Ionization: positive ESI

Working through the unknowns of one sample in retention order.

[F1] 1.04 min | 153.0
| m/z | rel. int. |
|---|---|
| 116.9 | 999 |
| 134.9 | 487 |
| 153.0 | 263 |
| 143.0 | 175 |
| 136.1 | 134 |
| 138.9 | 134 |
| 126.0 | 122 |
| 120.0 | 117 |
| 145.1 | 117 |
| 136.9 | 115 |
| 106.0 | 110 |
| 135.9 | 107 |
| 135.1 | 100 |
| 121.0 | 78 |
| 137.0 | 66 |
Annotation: Likely inorganic or metal-containing ion. Estimated probability 0.80.

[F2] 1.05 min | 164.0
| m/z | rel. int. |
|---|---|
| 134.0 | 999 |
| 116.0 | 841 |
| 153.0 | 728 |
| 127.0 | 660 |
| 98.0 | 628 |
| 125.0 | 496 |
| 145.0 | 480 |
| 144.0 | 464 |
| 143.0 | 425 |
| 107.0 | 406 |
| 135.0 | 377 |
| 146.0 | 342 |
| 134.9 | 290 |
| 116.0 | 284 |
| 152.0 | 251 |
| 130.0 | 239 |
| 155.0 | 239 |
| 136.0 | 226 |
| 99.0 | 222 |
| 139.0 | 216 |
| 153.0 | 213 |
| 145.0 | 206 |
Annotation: Likely inorganic or metal-containing ion. Estimated probability 0.65.

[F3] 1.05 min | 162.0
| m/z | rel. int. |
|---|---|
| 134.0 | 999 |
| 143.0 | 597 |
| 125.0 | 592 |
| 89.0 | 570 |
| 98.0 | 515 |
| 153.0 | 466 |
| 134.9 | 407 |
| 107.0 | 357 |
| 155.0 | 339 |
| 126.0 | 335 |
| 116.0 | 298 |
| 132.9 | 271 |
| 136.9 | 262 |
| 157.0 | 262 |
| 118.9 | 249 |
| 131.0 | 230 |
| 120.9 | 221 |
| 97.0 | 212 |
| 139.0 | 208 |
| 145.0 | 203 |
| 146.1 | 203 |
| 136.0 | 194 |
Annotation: Likely inorganic or metal-containing ion. Estimated probability 0.65.

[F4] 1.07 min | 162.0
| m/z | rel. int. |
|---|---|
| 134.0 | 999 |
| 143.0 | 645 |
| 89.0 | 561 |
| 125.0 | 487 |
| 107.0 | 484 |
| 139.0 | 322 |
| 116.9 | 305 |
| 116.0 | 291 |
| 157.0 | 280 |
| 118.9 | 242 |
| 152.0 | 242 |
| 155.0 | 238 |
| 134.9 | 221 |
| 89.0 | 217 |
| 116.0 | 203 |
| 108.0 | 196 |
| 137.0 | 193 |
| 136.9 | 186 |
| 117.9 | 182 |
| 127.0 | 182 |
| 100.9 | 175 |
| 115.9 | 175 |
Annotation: Likely inorganic or metal-containing ion. Estimated probability 0.65.

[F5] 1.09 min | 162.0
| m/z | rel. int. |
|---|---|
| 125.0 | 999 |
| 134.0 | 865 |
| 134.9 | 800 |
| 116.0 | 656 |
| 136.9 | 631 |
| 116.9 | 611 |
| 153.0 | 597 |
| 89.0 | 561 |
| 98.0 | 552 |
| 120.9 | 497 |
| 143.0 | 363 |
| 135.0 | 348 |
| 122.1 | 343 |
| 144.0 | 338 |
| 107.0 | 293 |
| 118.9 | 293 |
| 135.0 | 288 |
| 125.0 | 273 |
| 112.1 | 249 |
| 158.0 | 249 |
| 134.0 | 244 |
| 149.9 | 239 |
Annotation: Likely inorganic or metal-containing ion. Estimated probability 0.65.

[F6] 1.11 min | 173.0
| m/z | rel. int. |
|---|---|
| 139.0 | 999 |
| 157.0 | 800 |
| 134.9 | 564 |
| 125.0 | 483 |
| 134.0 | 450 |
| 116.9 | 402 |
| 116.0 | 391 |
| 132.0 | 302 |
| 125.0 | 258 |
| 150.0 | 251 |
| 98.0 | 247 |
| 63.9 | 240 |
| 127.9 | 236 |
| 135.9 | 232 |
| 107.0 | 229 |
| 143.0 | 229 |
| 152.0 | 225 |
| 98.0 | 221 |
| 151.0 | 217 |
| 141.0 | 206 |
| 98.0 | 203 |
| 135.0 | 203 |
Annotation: Likely inorganic or metal-containing ion. Estimated probability 0.65.

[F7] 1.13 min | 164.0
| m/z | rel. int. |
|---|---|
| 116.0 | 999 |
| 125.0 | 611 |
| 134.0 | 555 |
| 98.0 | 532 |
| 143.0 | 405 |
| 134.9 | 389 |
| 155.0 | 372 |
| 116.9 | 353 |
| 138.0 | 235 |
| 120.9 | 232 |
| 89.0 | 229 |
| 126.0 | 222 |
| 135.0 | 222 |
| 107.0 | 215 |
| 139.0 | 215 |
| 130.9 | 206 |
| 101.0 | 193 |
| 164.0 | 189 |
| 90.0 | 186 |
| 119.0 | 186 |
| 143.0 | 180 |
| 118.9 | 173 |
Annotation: Likely inorganic or metal-containing ion. Estimated probability 0.65.

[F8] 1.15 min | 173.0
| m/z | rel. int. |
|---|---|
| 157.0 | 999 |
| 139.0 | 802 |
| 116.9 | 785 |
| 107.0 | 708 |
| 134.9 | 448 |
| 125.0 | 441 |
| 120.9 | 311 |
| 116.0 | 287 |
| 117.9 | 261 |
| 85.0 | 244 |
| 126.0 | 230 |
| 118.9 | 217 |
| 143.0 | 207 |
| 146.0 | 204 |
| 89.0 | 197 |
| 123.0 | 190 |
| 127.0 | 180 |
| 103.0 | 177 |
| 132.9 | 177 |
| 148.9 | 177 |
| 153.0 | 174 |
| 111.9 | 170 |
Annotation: Likely inorganic or metal-containing ion. Estimated probability 0.65.

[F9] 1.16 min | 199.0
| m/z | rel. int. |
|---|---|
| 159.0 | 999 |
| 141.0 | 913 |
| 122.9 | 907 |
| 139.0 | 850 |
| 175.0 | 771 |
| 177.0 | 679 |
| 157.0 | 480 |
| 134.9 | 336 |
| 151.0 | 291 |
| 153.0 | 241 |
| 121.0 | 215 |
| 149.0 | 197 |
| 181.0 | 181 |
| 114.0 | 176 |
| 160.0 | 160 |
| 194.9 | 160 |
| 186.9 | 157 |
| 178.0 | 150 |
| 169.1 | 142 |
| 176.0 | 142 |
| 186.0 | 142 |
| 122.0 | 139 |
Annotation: Likely inorganic or metal-containing ion. Estimated probability 0.80.

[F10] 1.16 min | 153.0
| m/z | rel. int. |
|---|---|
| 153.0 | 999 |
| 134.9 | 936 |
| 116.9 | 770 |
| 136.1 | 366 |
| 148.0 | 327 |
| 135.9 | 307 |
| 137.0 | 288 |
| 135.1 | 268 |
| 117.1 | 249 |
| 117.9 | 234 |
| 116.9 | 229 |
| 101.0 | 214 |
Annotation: Likely inorganic or metal-containing ion. Estimated probability 0.80.

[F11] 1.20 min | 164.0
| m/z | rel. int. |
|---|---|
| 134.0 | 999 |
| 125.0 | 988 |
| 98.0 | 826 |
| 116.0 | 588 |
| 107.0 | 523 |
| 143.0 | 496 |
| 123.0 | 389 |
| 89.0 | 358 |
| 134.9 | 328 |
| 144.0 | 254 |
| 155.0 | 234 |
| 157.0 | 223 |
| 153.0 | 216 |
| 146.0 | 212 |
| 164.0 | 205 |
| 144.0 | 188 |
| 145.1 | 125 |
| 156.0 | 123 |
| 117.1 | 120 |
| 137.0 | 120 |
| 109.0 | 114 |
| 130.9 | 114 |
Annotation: Likely inorganic or metal-containing ion. Estimated probability 0.80.

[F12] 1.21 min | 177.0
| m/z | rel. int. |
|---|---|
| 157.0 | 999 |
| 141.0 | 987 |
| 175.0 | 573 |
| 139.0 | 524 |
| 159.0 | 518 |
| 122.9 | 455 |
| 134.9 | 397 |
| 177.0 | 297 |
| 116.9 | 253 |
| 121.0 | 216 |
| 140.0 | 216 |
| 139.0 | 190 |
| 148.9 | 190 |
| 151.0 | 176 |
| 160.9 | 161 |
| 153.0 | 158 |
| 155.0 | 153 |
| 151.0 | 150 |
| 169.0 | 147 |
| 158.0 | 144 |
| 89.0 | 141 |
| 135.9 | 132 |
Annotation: Likely inorganic or metal-containing ion. Estimated probability 0.80.

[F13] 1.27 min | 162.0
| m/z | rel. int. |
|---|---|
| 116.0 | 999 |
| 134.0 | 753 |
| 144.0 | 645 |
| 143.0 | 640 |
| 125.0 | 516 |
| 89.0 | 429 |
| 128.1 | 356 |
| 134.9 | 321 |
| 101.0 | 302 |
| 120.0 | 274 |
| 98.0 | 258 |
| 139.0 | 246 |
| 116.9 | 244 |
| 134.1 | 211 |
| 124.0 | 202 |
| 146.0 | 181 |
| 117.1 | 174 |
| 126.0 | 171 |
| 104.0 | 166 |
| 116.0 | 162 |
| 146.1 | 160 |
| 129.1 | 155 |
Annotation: Likely inorganic or metal-containing ion. Estimated probability 0.65.

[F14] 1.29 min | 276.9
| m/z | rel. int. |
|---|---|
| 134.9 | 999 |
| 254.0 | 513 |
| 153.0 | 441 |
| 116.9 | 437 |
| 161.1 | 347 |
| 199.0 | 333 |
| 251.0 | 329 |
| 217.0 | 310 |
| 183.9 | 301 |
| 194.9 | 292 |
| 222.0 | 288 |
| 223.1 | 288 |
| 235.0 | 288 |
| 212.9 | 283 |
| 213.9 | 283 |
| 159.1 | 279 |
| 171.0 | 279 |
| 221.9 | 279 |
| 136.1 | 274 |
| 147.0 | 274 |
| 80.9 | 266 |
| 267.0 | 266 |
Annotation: Likely inorganic or metal-containing ion. Estimated probability 0.65.

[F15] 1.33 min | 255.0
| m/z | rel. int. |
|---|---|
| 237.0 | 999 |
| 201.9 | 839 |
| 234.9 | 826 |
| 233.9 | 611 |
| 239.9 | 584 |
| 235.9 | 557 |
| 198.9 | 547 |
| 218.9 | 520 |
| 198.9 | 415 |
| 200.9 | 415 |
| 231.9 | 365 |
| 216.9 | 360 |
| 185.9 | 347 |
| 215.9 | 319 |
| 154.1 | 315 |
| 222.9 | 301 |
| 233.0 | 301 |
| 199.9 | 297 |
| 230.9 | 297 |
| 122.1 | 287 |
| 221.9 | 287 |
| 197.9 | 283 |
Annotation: Likely inorganic or metal-containing ion. Estimated probability 0.65.

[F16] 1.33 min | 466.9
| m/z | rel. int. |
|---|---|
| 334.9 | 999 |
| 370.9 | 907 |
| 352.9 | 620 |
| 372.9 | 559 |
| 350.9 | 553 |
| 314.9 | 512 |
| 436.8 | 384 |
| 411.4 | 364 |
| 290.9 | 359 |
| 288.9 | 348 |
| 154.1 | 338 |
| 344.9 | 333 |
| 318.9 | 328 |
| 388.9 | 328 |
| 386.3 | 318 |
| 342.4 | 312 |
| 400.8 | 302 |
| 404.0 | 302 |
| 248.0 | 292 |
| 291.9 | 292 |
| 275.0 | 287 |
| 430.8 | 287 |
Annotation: Likely inorganic or metal-containing ion. Estimated probability 0.65.

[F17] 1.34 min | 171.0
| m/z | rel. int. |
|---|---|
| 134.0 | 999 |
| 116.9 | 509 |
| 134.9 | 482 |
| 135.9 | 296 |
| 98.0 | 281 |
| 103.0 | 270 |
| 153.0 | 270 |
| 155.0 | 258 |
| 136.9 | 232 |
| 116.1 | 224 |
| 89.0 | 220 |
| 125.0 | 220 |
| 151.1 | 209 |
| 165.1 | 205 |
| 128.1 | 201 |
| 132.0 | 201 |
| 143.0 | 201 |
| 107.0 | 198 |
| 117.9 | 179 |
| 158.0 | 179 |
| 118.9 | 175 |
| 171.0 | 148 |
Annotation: Likely inorganic or metal-containing ion. Estimated probability 0.65.

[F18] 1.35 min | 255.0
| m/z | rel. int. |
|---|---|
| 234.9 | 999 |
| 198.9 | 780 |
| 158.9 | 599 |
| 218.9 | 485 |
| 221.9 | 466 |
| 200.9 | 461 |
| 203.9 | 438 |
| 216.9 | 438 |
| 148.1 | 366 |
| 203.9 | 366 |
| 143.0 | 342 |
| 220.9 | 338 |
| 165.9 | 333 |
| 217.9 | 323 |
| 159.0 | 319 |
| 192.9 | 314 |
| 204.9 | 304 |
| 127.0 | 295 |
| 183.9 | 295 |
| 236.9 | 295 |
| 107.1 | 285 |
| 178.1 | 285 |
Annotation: Likely inorganic or metal-containing ion. Estimated probability 0.65.

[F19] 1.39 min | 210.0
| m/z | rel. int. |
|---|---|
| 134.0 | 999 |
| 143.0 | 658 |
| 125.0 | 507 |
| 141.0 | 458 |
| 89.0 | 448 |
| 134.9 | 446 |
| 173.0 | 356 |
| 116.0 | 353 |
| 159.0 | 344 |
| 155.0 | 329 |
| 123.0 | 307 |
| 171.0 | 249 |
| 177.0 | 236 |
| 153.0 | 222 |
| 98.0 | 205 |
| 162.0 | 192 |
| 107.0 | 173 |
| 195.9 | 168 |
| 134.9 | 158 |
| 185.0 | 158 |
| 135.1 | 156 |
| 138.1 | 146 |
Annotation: Likely inorganic or metal-containing ion. Estimated probability 0.65.

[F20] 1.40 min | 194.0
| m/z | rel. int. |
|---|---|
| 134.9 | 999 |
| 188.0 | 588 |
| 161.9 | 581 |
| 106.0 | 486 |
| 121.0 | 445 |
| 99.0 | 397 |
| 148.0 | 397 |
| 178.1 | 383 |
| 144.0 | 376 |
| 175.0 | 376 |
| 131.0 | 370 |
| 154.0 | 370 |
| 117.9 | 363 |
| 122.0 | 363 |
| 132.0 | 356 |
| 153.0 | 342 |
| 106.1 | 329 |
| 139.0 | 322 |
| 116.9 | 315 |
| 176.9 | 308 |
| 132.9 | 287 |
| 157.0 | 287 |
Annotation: Likely inorganic or metal-containing ion. Estimated probability 0.65.

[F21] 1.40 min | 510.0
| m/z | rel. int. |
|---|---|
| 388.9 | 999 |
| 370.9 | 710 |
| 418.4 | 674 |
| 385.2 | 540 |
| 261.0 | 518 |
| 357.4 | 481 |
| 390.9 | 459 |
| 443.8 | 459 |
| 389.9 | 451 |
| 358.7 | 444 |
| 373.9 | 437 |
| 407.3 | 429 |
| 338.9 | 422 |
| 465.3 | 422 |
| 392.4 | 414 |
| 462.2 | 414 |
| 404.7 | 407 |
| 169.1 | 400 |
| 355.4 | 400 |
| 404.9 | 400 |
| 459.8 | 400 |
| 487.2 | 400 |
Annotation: Likely inorganic or metal-containing ion. Estimated probability 0.65.

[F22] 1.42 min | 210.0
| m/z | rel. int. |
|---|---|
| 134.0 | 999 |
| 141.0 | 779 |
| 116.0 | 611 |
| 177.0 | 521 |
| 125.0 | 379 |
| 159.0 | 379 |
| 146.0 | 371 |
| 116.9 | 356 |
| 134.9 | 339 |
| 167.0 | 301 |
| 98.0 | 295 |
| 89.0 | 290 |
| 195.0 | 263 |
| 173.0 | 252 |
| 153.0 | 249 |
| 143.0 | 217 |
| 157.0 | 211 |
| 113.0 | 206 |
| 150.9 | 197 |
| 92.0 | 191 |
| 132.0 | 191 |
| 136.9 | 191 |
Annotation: Likely inorganic or metal-containing ion. Estimated probability 0.65.
